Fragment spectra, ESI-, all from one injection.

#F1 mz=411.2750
59.0138 (100, C2H3O2-), 61.9881 (9), 78.9591 (7), 152.9955 (7), 183.0117 (4), 184.0145 (9), 326.1876 (45), 327.1818 (5, C17H27O6- (C6H12 lost))
Assignment: Tentative composition C23H39O6-. Confidence 0.55. Collision energy 27.5.

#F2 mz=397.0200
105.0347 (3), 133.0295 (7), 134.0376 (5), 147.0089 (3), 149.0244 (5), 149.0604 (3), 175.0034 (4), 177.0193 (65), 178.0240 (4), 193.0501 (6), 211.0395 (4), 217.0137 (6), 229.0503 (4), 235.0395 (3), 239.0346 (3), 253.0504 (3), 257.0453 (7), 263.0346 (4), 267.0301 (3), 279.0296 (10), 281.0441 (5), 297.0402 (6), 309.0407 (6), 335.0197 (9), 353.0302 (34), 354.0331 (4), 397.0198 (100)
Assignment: Likely formula C19H10O10 ([M-H]-, ion C19H9O10-). Collision energy 27.5.

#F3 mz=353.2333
57.0345 (9, C3H5O-), 59.0138 (8, C2H3O2-), 69.0344 (4, C4H5O-), 71.0138 (3, C3H3O2-), 84.0213 (5), 85.0295 (34, C4H5O2-), 99.0813 (4, C6H11O-), 139.1126 (3, C9H15O-), 149.0969 (5, C10H13O-), 167.1077 (67, C10H15O2- (C10H18O3 lost)), 197.1183 (4, C11H17O3- (C9H16O2 lost)), 235.1338 (7, C14H19O3- (C6H14O2 lost)), 317.2111 (3), 353.2329 (100, C20H33O5- precursor)
Assignment: Tentatively the lipid FA 20:3;O3 (C20H34O5, [M-H]-). Confidence 0.67. Collision energy 27.5.

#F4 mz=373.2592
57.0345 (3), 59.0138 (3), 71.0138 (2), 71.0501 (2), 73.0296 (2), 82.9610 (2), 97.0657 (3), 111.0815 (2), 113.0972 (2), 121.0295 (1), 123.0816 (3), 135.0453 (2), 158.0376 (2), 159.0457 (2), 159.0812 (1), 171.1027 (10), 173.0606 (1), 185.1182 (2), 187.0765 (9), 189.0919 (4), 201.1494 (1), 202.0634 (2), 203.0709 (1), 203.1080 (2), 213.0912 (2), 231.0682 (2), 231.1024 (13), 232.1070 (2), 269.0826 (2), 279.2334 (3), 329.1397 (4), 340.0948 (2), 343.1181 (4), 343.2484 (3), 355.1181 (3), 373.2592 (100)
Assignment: Neutral losses: CH2O to 343.2484. Fragments with one fitting formula: 171.1027 C9H15O3-, 123.0816 C8H11O-, 121.0295 C7H5O2-, 113.0972 C7H13O-, 111.0815 C7H11O-, 97.0657 C6H9O-, 73.0296 C3H5O2-, 71.0501 C4H7O-, 71.0138 C3H3O2-, 59.0138 C2H3O2-, 57.0345 C3H5O-. No confident formula. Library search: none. Collision energy 27.5.

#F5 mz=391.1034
71.0138 (16, C3H3O2-), 115.0037 (44, C4H3O4-), 133.0143 (100, C4H5O5-), 134.0374 (4), 187.0764 (20, C12H11O2-), 193.0505 (4, C10H9O4- (C9H10O5 lost)), 202.0637 (6), 231.1024 (19, C14H15O3- (C5H4O6 lost)), 275.0925 (19, C15H15O5- (C4H4O4 lost))
Assignment: Likely formula C19H20O9 ([M-H]-, ion C19H19O9-). Confidence 0.80. Collision energy 27.5.

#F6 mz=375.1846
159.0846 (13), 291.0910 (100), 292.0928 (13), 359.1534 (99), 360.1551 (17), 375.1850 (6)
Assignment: Candidate ion formulas, none certain: C20H28N2O3P- (56% of fragment height); C21H28ClN2O2- (53% of fragment height). If right, neutral C20H29N2O3P, [M-H]-. If C20H28N2O3P-: fragments: 359.1534 C19H24N2O3P-, 291.0910 C14H16N2O3P-. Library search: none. Collision energy 27.5.

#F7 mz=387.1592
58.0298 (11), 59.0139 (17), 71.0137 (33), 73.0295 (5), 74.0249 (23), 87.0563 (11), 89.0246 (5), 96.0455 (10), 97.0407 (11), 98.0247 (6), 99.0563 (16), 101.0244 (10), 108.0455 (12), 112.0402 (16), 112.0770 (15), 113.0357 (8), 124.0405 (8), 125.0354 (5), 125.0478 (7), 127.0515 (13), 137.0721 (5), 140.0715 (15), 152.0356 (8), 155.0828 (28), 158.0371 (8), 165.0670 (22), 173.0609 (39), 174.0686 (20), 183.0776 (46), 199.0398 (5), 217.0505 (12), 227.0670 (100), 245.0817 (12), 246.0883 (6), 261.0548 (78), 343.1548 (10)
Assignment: Fragments with one fitting formula: 165.0670 C8H9N2O2-, 155.0828 C7H11N2O2-, 137.0721 C7H9N2O-, 127.0515 C5H7N2O2-, 124.0405 C6H6NO2-, 113.0357 C4H5N2O2-, 112.0770 C6H10NO-, 112.0402 C5H6NO2-, 108.0455 C6H6NO-, 101.0244 C4H5O3-, 99.0563 C4H7N2O-, 98.0247 C4H4NO2-, 97.0407 C4H5N2O-, 96.0455 C5H6NO-, 89.0246 C3H5O3-, 87.0563 C3H7N2O-, 74.0249 C2H4NO2-, 73.0295 C3H5O2-, 71.0137 C3H3O2-, 59.0139 C2H3O2-, 58.0298 C2H4NO-. Often a marker: 74.0249 (glycinate); isomers are possible. No confident formula. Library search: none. Collision energy 27.5.

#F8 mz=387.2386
57.0345 (2, C3H5O-), 59.0138 (4, C2H3O2-), 69.0345 (1, C4H5O-), 71.0138 (2, C3H3O2-), 71.0501 (1, C4H7O-), 73.0294 (1, C3H5O2-), 87.0452 (1, C4H7O2-), 93.0711 (2, C7H9-), 95.0503 (1, C6H7O-), 97.0659 (6, C6H9O-), 99.0451 (1, C5H7O2-), 101.0244 (1, C4H5O3-), 111.0816 (1, C7H11O-), 113.0243 (1, C5H5O3-), 113.0975 (2, C7H13O-), 123.0816 (10, C8H11O-), 135.0452 (1, C8H7O2-), 139.0766 (1, C8H11O2-), 139.1131 (2, C9H15O-), 141.0920 (2, C8H13O2-), 141.1287 (2, C9H17O-), 151.1130 (2, C10H15O-), 152.0843 (1, C9H12O2-•), 153.0921 (2, C9H13O2-), 163.1129 (1, C11H15O-), 167.1076 (3, C10H15O2-), 169.1232 (2, C10H17O2-), 170.0945 (1), 179.1076 (2, C11H15O2-), 181.1234 (1, C11H17O2-), 228.1368 (1), 263.2012 (1), 275.2014 (1, C18H27O2- (C2H8O5 lost)), 305.2123 (1, C19H29O3- (CH6O4 lost)), 357.2275 (4), 387.2386 (100, C20H35O7- precursor)
Assignment: Likely formula C20H36O7 ([M-H]-, ion C20H35O7-). Confidence 0.82. Collision energy 27.5.

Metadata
Study organism: Adiantum capillus-veneris
Mass spectrometer: Q Exactive
Dataset: Reference metabolome of Adiantum capillus-veneris, several tissues, redundant spectra removed
